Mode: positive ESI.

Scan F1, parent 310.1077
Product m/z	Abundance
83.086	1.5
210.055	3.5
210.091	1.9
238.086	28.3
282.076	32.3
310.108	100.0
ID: Ion formula probably C18H16NO4+. Confidence 0.58. Retention 370 s.
Annotated peaks: 310.108 C18H16NO4+ (precursor) | 282.076 C16H12NO4+ loss of C2H4 | 238.086 C15H12NO2+ loss of C3H4O2 | 210.091 C14H12NO+

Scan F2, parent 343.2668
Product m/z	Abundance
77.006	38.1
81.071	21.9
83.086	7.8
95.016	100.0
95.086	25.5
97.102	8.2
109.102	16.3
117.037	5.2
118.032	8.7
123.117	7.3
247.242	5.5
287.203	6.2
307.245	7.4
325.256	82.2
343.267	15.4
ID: Ion C20H39O2S+, likely [M+H]+ of C20H38O2S; structure open. Confidence 0.76. Retention 371 s.
Annotated peaks: 343.267 C20H39O2S+ (precursor) | 325.256 C20H37OS+ loss of H2O | 307.245 C20H35S+ loss of 2 H2O | 247.242 C18H31+ loss of C2H8O2S | 123.117 C9H15+ | 117.037 C5H9OS+ | 109.102 C8H13+ | 97.102 C7H13+ | 95.086 C7H11+ | 95.016 C2H7O2S+ | 83.086 C6H11+ | 81.071 C6H9+ | 77.006 C2H5OS+
Chance of each structure for C20H38O2S [M+H]+: CCCCCC=CCC=CCCCCCCCCS(=O)CCO (in silico): 0.18 | other: 0.82

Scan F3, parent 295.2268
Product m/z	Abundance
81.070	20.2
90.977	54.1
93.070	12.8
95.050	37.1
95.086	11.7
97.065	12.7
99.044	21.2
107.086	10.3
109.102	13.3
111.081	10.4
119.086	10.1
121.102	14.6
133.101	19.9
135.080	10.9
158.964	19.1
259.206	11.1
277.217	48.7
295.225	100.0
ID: Precursor loses H2O to 277.217, 2 H2O to 259.206. Low-mass fragments fit 133.101 C10H13+, 121.102 C9H13+, 119.086 C9H11+, 111.081 C7H11O+, 109.102 C8H13+, 107.086 C8H11+, 99.044 C5H7O2+, 97.065 C6H9O+, 95.086 C7H11+, 95.050 C6H7O+, 93.070 C7H9+, 81.070 C6H9+. Retention 372 s.

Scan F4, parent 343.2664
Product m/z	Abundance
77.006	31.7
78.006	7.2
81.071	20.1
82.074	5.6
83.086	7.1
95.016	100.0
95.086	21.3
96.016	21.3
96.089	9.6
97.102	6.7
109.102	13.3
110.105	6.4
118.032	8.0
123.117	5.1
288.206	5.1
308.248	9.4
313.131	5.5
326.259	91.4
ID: Ion C20H39O2S+, likely [M+H]+ of C20H38O2S; structure open. A better scan would help confirm this. Confidence 0.71. Retention 374 s.
Annotated peaks: 123.117 C9H15+ | 109.102 C8H13+ | 97.102 C7H13+ | 95.086 C7H11+ | 95.016 C2H7O2S+ | 83.086 C6H11+ | 81.071 C6H9+ | 77.006 C2H5OS+
Chance of each structure for C20H38O2S [M+H]+: CCCCCC=CCC=CCCCCCCCCS(=O)CCO (in silico): 0.11 | other: 0.89

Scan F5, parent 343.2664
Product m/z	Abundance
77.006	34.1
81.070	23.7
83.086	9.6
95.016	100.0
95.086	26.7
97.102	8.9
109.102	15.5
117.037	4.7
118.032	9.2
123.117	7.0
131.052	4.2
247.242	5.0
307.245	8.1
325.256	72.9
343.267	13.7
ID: Ion C20H39O2S+, likely [M+H]+ of C20H38O2S; structure open. Confidence 0.75. Retention 379 s.
Annotated peaks: 343.267 C20H39O2S+ (precursor) | 325.256 C20H37OS+ loss of H2O | 307.245 C20H35S+ loss of 2 H2O | 247.242 C18H31+ loss of C2H8O2S | 131.052 C6H11OS+ | 123.117 C9H15+ | 117.037 C5H9OS+ | 109.102 C8H13+ | 97.102 C7H13+ | 95.086 C7H11+ | 95.016 C2H7O2S+ | 83.086 C6H11+ | 81.070 C6H9+ | 77.006 C2H5OS+
Chance of each structure for C20H38O2S [M+H]+: CCCCCC=CCC=CCCCCCCCCS(=O)CCO (in silico): 0.18 | other: 0.82

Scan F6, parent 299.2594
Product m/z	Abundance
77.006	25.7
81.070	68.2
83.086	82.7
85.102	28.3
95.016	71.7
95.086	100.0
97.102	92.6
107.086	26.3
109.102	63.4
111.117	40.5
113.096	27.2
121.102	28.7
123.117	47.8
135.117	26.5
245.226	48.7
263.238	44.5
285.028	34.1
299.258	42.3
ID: Ion C18H35O3+, likely [M+H]+ of C18H34O3; structure open. Confidence 0.80. Retention 382 s.
Annotated peaks: 299.258 C18H35O3+ (precursor) | 263.238 C18H31O+ loss of 2 H2O | 245.226 C18H29+ loss of 3 H2O | 135.117 C10H15+ | 123.117 C9H15+ | 121.102 C9H13+ | 113.096 C7H13O+ | 111.117 C8H15+ | 109.102 C8H13+ | 107.086 C8H11+ | 97.102 C7H13+ | 95.086 C7H11+ | 85.102 C6H13+ | 83.086 C6H11+ | 81.070 C6H9+
Chance of each structure for C18H34O3 [M+H]+: FA 18:1+1O, CCCCCCCCC1OC1CCCCCCCC(=O)O: 0.31 | 10-Oxooctadecanoic acid, CCCCCCCCC(=O)CCCCCCCCC(=O)O: 0.05 | 12-Oxooctadecanoic acid, CCCCCCC(=O)CCCCCCCCCCC(=O)O: 0.04 | other: 0.60

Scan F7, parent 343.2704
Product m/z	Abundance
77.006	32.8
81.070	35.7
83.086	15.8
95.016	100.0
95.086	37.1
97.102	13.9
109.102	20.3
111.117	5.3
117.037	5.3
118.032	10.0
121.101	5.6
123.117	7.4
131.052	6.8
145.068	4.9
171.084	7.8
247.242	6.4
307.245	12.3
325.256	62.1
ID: Low-mass fragments fit 123.117 C9H15+, 121.101 C9H13+, 111.117 C8H15+, 109.102 C8H13+, 97.102 C7H13+, 95.086 C7H11+, 83.086 C6H11+, 81.070 C6H9+. Retention 384 s.

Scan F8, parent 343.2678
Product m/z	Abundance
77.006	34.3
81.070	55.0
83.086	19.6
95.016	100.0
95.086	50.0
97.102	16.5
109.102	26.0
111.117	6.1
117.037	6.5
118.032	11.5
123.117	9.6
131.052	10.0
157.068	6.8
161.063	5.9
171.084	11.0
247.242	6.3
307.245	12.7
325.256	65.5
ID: Ion C20H39O2S+, likely [M+H]+ of C20H38O2S; structure open. Confidence 0.74. Retention 387 s.
Annotated peaks: 325.256 C20H37OS+ loss of H2O | 307.245 C20H35S+ loss of 2 H2O | 247.242 C18H31+ loss of C2H8O2S | 171.084 C9H15OS+ | 161.063 C7H13O2S+ | 157.068 C8H13OS+ | 131.052 C6H11OS+ | 123.117 C9H15+ | 117.037 C5H9OS+ | 111.117 C8H15+ | 109.102 C8H13+ | 97.102 C7H13+ | 95.086 C7H11+ | 95.016 C2H7O2S+ | 83.086 C6H11+ | 81.070 C6H9+ | 77.006 C2H5OS+
Chance of each structure for C20H38O2S [M+H]+: CCCCCC=CCC=CCCCCCCCCS(=O)CCO (in silico): 0.18 | other: 0.82

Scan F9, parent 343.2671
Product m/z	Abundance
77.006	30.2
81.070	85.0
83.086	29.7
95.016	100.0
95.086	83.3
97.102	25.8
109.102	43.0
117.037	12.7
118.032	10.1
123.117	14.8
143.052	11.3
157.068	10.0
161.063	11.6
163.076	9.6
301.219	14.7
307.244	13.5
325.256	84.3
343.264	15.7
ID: Ion C20H39O2S+, likely [M+H]+ of C20H38O2S; structure open. Confidence 0.80. Retention 393 s.
Annotated peaks: 343.264 C20H39O2S+ (precursor) | 325.256 C20H37OS+ loss of H2O | 161.063 C7H13O2S+ | 157.068 C8H13OS+ | 143.052 C7H11OS+ | 123.117 C9H15+ | 117.037 C5H9OS+ | 109.102 C8H13+ | 97.102 C7H13+ | 95.086 C7H11+ | 95.016 C2H7O2S+ | 83.086 C6H11+ | 81.070 C6H9+ | 77.006 C2H5OS+

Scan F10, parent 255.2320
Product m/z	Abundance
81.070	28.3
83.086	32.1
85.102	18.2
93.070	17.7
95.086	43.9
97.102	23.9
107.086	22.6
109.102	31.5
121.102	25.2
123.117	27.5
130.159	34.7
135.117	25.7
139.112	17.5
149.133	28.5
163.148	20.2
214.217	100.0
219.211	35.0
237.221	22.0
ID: Ion formula C16H31O2+; adduct and structure open. Likely class: Fatty Acyls. Confidence 1.00. Retention 395 s.
Annotated peaks: 237.221 C16H29O+ loss of H2O | 219.211 C16H27+ loss of 2 H2O | 139.112 C9H15O+ | 135.117 C10H15+ | 123.117 C9H15+ | 121.102 C9H13+ | 109.102 C8H13+ | 107.086 C8H11+ | 97.102 C7H13+ | 95.086 C7H11+ | 93.070 C7H9+ | 85.102 C6H13+ | 83.086 C6H11+ | 81.070 C6H9+

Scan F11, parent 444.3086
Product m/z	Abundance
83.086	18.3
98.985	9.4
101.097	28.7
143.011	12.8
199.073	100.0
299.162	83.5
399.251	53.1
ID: Ion C20H47NO7P+, likely [M+NH4]+ of C20H43O7P; structure open. Confidence 0.85. Retention 397 s.
Annotated peaks: 399.251 C18H40O7P+ loss of C2H7N | 299.162 C12H28O6P+ | 199.073 C6H16O5P+ | 143.011 C2H8O5P+ | 101.097 C6H13O+ | 98.985 H4O4P+ | 83.086 C6H11+
Chance of each structure for C20H43O7P [M+NH4]+: CCCCCCOCCOP(=O)(OCCOCCCC)OCCOCCCC (in silico): 0.10 | other: 0.90

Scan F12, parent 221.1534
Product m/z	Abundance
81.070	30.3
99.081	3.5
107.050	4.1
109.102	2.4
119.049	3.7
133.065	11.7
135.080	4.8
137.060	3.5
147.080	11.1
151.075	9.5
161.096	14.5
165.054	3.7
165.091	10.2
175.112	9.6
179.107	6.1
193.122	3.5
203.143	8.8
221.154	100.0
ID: [M+H]+ of C14H20O2, probably 1-(4-ethoxyphenyl)-4-methylpentan-1-one, CCOc1ccc(C(=O)CCC(C)C)cc1. Confidence 0.73. Retention 398 s.
Annotated peaks: 221.154 C14H21O2+ (precursor) | 203.143 C14H19O+ loss of H2O | 193.122 C12H17O2+ loss of C2H4 | 179.107 C11H15O2+ loss of C3H6 | 175.112 C12H15O+ loss of C2H6O | 165.091 C10H13O2+ loss of C4H8 | 161.096 C11H13O+ loss of C3H8O | 151.075 C9H11O2+ loss of C5H10 | 147.080 C10H11O+ loss of C4H10O | 137.060 C8H9O2+ loss of C6H12 | 135.080 C9H11O+ loss of C5H10O | 133.065 C9H9O+ loss of C5H12O | 119.049 C8H7O+ | 109.102 C8H13+ | 107.050 C7H7O+ | 99.081 C6H11O+ | 81.070 C6H9+
Chance of each structure for C14H20O2 [M+H]+: 1-(4-ethoxyphenyl)-4-methylpentan-1-one, CCOc1ccc(C(=O)CCC(C)C)cc1: 0.73 | other: 0.27

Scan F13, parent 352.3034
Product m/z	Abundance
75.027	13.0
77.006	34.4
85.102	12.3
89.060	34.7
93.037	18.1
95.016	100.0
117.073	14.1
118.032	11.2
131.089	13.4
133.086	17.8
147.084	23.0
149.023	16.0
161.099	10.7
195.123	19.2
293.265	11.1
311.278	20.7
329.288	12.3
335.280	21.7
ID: Low-mass fragments fit 133.086 C6H13O3+, 89.060 C4H9O2+, 85.102 C6H13+. Retention 398 s.

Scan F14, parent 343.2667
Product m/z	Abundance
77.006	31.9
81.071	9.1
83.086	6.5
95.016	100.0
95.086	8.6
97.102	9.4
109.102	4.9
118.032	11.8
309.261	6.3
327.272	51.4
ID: Ion formula probably C20H39O2S+. Confidence 0.51. Retention 401 s.
Annotated peaks: 109.102 C8H13+ | 97.102 C7H13+ | 95.086 C7H11+ | 95.016 C2H7O2S+ | 83.086 C6H11+ | 81.071 C6H9+ | 77.006 C2H5OS+

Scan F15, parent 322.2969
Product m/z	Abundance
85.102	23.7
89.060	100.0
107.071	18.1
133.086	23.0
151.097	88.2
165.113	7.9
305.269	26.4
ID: [M+NH4]+ of C17H36O4; a weak lead is 2-[2-(2-undecoxyethoxy)ethoxy]ethanol, CCCCCCCCCCCOCCOCCOCCO or something close to it. Confidence 0.69. Retention 404 s.
Annotated peaks: 305.269 C17H37O4+ loss of NH3 | 165.113 C7H17O4+ | 151.097 C6H15O4+ | 107.071 C4H11O3+ | 85.102 C6H13+
Chance of each structure for C17H36O4 [M+NH4]+: 2-[2-(2-undecoxyethoxy)ethoxy]ethanol, CCCCCCCCCCCOCCOCCOCCO: 0.69 | 2-[2-[2-(9-methyldecoxy)ethoxy]ethoxy]ethanol, CC(C)CCCCCCCCOCCOCCOCCO: 0.07 | other: 0.24

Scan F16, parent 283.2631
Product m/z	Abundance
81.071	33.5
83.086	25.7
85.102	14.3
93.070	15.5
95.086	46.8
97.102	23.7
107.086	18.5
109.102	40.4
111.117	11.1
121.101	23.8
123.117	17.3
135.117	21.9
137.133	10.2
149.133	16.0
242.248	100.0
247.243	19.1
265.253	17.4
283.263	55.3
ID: Ion formula C18H35O2+; adduct and structure open. Confidence 1.00. Retention 410 s.
Annotated peaks: 283.263 C18H35O2+ (precursor) | 265.253 C18H33O+ loss of H2O | 247.243 C18H31+ loss of 2 H2O | 149.133 C11H17+ | 137.133 C10H17+ | 135.117 C10H15+ | 123.117 C9H15+ | 121.101 C9H13+ | 111.117 C8H15+ | 109.102 C8H13+ | 107.086 C8H11+ | 97.102 C7H13+ | 95.086 C7H11+ | 93.070 C7H9+ | 85.102 C6H13+ | 83.086 C6H11+ | 81.071 C6H9+

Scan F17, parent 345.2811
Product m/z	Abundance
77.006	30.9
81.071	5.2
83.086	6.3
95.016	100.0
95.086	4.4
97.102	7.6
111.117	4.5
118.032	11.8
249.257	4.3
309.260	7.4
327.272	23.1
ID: Precursor loses H2O to 327.272. Formula candidates: C20H41O2S+ (score 0.75, explains 79%). If right, neutral C20H40O2S, [M+H]+. If C20H41O2S+: fragment formulas: 327.272 C20H39OS+, 111.117 C8H15+, 97.102 C7H13+, 95.086 C7H11+, 95.016 C2H7O2S+, 83.086 C6H11+, 81.071 C6H9+, 77.006 C2H5OS+. Retention 414 s.

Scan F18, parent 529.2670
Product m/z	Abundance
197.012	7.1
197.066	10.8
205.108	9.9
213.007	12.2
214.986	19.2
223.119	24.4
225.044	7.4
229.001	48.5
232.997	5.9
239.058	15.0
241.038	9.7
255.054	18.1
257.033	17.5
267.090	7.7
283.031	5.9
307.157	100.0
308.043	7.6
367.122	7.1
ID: Formula candidates: C23H45O11S+ (score 0.23, explains 90%). Retention 415 s.

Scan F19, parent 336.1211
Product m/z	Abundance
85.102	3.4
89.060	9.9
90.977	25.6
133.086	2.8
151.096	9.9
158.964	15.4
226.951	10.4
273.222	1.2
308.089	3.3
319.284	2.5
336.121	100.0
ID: Precursor loses C2H4 to 308.089. Low-mass fragments fit 133.086 C6H13O3+, 89.060 C4H9O2+, 85.102 C6H13+. Retention 416 s.

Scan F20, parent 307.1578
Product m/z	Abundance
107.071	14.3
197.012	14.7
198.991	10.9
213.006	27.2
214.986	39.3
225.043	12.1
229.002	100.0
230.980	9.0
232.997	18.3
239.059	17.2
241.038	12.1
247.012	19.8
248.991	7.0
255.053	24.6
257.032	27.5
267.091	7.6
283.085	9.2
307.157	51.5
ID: Low-mass fragments fit 107.071 C4H11O3+. Retention 417 s.

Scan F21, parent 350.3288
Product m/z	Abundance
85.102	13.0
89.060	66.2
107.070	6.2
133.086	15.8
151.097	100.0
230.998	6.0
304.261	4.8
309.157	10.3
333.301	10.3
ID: [M+NH4]+ of C19H40O4; a weak lead is 2-[2-(2-tridecoxyethoxy)ethoxy]ethanol, CCCCCCCCCCCCCOCCOCCOCCO or something close to it. Likely class: Organooxygen compounds. Confidence 0.56. Retention 417 s.
Annotated peaks: 333.301 C19H41O4+ loss of NH3 | 151.097 C6H15O4+ | 107.070 C4H11O3+ | 85.102 C6H13+
Chance of each structure for C19H40O4 [M+NH4]+: 2-[2-(2-tridecoxyethoxy)ethoxy]ethanol, CCCCCCCCCCCCCOCCOCCOCCO: 0.56 | other: 0.44

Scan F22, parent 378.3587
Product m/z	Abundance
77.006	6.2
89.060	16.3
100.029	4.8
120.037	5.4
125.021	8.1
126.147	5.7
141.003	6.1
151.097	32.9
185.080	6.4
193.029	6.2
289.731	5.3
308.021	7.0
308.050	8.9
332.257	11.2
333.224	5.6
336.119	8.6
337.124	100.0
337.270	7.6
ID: Ion formula probably C21H48NO4+. This spectrum alone may not be enough to confirm it. Some main peaks are unassigned, so the spectrum may be mixed. Retention 417 s.

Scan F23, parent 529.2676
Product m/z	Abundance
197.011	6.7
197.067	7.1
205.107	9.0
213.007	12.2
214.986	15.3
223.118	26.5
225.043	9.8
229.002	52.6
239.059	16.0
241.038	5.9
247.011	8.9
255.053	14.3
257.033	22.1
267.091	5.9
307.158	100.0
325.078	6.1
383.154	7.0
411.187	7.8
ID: Formula candidates: C23H45O11S+ (score 0.44, explains 89%). Retention 420 s.

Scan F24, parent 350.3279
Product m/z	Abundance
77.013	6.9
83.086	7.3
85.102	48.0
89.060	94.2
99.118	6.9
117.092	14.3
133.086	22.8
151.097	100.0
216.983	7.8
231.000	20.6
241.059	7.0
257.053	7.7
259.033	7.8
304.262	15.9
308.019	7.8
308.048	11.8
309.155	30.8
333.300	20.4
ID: Ion C19H44NO4+, likely [M+NH4]+ of C19H40O4; structure open. A better scan would help confirm this. Confidence 0.78. Retention 422 s.
Annotated peaks: 333.300 C19H41O4+ loss of NH3 | 151.097 C6H15O4+ | 117.092 C6H13O2+ | 99.118 C7H15+ | 85.102 C6H13+ | 83.086 C6H11+
Chance of each structure for C19H40O4 [M+NH4]+: 2-[2-(2-tridecoxyethoxy)ethoxy]ethanol, CCCCCCCCCCCCCOCCOCCOCCO: 0.40 | other: 0.60

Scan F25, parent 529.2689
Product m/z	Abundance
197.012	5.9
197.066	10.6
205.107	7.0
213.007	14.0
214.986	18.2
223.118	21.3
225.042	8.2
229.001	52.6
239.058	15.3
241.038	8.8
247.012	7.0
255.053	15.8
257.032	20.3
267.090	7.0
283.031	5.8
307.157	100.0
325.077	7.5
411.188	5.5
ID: Formula candidates: C23H45O11S+ (score 0.47, explains 96%). Retention 426 s.

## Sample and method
Mass spectrometer: Q Exactive
Run type: pooled QC
Study: Altermonas Iron Limiting Media Metabolomic Profling
Tags: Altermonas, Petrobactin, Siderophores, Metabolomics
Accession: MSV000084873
